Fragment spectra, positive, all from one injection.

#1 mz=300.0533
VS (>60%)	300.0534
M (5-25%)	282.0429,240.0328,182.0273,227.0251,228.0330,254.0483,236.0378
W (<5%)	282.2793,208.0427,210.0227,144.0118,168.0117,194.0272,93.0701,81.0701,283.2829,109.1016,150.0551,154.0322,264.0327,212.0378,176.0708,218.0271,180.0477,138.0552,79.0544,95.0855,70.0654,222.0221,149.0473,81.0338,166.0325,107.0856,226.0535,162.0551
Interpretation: Best ion formula, uncertain: C12H14NO6S+. Confidence 0.53. Elutes at 622 s.
Peak assignments: m/z 81.0701 C6H9+; m/z 93.0701 C7H9+; m/z 144.0118 C5H6NO2S+; m/z 150.0551 C8H8NO2+; m/z 168.0117 C7H6NO2S+; m/z 182.0273 C8H8NO2S+; m/z 194.0272 C9H8NO2S+; m/z 208.0427 C10H10NO2S+ (C2H4O4 lost); m/z 210.0227 C9H8NO3S+ (C3H6O3 lost); m/z 227.0251 C9H9NO4S+•; m/z 228.0330 C9H10NO4S+ (C3H4O2 lost); m/z 236.0378 C11H10NO3S+ (CH2O2 + H2O lost); m/z 240.0328 C10H10NO4S+ (C2H4O2 lost); m/z 254.0483 C11H12NO4S+ (CH2O2 lost); m/z 282.0429 C12H12NO5S+ (H2O lost); m/z 300.0534 precursor

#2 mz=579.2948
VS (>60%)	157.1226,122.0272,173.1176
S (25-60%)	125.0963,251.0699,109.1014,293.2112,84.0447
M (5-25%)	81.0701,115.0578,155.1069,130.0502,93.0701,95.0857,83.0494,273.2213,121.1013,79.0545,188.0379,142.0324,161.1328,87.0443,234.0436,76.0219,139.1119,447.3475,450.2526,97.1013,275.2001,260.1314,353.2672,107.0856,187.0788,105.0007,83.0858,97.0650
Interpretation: By mass alone: 173.1176 C9H17O3+, 161.1328 C12H17+, 157.1226 C9H17O2+, 155.1069 C9H15O2+, 139.1119 C9H15O+, 130.0502 C5H8NO3+, 125.0963 C8H13O+, 121.1013 C9H13+, 109.1014 C8H13+, 107.0856 C8H11+, 97.1013 C7H13+, 97.0650 C6H9O+, 95.0857 C7H11+, 93.0701 C7H9+, 87.0443 C4H7O2+, 84.0447 C4H6NO+, 83.0858 C6H11+, 83.0494 C5H7O+, 81.0701 C6H9+, 79.0545 C6H7+. Commonly read as 84.0447 (glutamate or glutamine fragment), though other structures fit. Elutes at 591 s.

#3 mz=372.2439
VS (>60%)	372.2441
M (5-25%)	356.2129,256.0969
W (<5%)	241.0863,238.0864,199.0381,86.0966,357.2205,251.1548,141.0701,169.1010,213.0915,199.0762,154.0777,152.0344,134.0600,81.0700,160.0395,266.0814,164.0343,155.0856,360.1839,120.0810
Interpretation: Ion formula C25H30N3+; adduct and structure open. Elutes at 602 s.

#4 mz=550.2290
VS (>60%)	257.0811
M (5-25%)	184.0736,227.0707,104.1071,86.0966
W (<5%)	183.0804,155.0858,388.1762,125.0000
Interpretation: Candidate ion formulas, none certain: C27H36NO11+ (score 0.81, explains 90%). Under C27H36NO11+: fragments: 257.0811 C15H13O4+, 227.0707 C14H11O3+, 183.0804 C13H11O+. Elutes at 572 s.

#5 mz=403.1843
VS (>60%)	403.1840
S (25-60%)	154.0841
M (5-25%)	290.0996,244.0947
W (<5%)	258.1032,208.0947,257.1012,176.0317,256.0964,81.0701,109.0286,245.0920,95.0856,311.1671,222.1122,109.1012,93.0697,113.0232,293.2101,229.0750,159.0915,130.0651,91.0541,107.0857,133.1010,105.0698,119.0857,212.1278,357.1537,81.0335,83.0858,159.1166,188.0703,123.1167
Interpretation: By mass alone: 109.0286 C6H5O2+, 95.0856 C7H11+, 81.0701 C6H9+. Elutes at 620 s.

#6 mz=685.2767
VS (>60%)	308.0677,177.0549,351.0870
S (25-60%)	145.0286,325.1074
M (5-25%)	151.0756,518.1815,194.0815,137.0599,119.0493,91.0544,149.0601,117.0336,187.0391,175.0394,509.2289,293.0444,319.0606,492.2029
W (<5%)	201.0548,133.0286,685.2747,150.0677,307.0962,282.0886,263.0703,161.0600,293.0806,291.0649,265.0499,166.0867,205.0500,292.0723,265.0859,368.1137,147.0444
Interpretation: By mass alone: 91.0544 C7H7+. Candidate ion formulas, none certain: C38H41N2O10+ (score 0.17, explains 100%). Elutes at 603 s.

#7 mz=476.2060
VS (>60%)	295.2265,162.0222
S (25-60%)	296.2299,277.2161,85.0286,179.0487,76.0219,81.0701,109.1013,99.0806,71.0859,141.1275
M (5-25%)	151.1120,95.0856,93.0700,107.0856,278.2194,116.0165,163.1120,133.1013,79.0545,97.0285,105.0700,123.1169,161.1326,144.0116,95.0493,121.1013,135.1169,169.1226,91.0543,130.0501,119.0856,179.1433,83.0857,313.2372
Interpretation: Best ion formula, uncertain: C20H34N3O8S+. A better scan would help confirm this. Confidence 0.80. Elutes at 579 s.
Peak assignments: m/z 71.0859 C5H11+; m/z 76.0219 C2H6NS+; m/z 79.0545 C6H7+; m/z 81.0701 C6H9+; m/z 83.0857 C6H11+; m/z 85.0286 C4H5O2+; m/z 91.0543 C7H7+; m/z 93.0700 C7H9+; m/z 95.0493 C6H7O+; m/z 95.0856 C7H11+; m/z 97.0285 C5H5O2+; m/z 99.0806 C6H11O+; m/z 105.0700 C8H9+; m/z 107.0856 C8H11+; m/z 109.1013 C8H13+; m/z 116.0165 C4H6NOS+; m/z 119.0856 C9H11+; m/z 121.1013 C9H13+; m/z 123.1169 C9H15+; m/z 130.0501 C5H8NO3+; m/z 133.1013 C10H13+; m/z 135.1169 C10H15+; m/z 141.1275 C9H17O+; m/z 144.0116 C5H6NO2S+; m/z 151.1120 C10H15O+; m/z 161.1326 C12H17+; m/z 162.0222 C5H8NO3S+; m/z 163.1120 C11H15O+; m/z 169.1226 C10H17O2+; m/z 179.1433 C12H19O+; m/z 277.2161 C18H29O2+; m/z 295.2265 C18H31O3+; m/z 313.2372 C18H33O4+
Structure candidates for C20H33N3O8S [M+H]+, most likely first: CCCCCCC1OC(=O)CC1SCC(NC(=O)CCC(N)C(=O)O)C(=O)NCC(=O)O (in silico) (0.07); CCCCCC=CC(CC(=O)O)SCC(NC(=O)CCC(N)C(=O)O)C(=O)NCC(=O)O (in silico) (0.03); not listed (0.90)

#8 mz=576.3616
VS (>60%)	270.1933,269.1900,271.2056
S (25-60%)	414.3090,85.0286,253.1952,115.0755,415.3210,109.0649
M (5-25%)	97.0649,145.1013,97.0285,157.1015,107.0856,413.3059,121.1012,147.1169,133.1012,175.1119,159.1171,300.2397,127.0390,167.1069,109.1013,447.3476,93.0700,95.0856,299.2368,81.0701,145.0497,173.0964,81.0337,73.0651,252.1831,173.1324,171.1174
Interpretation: Ion formula C33H51O8+; adduct and structure open. Class: Steroids and steroid derivatives. What was isolated is the M+1 isotope of that ion. Confidence 0.91. Elutes at 610 s.

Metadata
Sample origin: Solanum lycopersicum
Acquired on: Q Exactive
Material: Endocarp
Extract: methanol-water (1:1)
Method: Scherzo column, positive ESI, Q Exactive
Title: Tomato Endophyte Positive Mode
Repository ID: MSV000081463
